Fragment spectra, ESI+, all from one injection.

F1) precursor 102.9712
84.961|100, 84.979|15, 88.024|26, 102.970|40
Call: Likely inorganic or metal-containing ion. This scan alone may not settle the call. Elutes at 132 s.

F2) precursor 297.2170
137.062|8 C8H9O2+, 181.101|10, 186.923|10, 189.886|10,
198.106|13, 214.916|11, 216.934|7, 221.067|10,
221.927|13, 234.186|16 C15H24NO+ (CH5NO2 lost), 236.196|7, 239.231|10,
241.866|12, 247.089|8, 250.937|15, 251.216|8,
257.238|10, 260.891|6, 261.063|8, 262.189|4,
268.930|7, 279.227|5, 279.919|9, 280.192|100 C16H26NO3+ (NH3 lost),
281.170|10, 281.193|9, 283.179|15, 283.212|6,
295.171|8, 297.219|56 C16H29N2O3+ (precursor)
Call: Ion formula probably C16H29N2O3+. Elutes at 130 s.
Possible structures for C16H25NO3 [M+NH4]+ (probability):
  0.14 CC1CCCCN1C(=O)C12CCC(C)(C(=O)O1)C2(C)C
  0.05 CC1CCCN(C(=O)C23CCC(C)(C(=O)O2)C3(C)C)C1
  0.81 other

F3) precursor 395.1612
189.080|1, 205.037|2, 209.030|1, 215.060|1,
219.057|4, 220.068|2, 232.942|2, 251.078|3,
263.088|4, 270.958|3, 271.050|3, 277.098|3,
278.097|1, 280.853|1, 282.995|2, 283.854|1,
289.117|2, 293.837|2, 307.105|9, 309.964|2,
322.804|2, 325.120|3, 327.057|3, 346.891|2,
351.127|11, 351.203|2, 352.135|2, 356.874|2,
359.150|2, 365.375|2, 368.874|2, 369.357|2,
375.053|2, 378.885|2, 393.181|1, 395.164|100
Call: Formula candidates: C22H23N2O5+ (score 0.17, explains 53%). Elutes at 132 s.

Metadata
Source: Homo sapiens
Acquired on: maXis
Study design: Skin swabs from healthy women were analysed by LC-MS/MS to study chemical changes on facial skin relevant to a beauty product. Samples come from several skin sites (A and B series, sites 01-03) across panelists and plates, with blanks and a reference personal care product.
This injection: clinical group: healthy; material: facial skin swab; method: C18 reverse phase, ESI positive, maXis; extract: ethanol-water 1:1
Title: Shiseido skin samples
Keywords: skin, beauty products
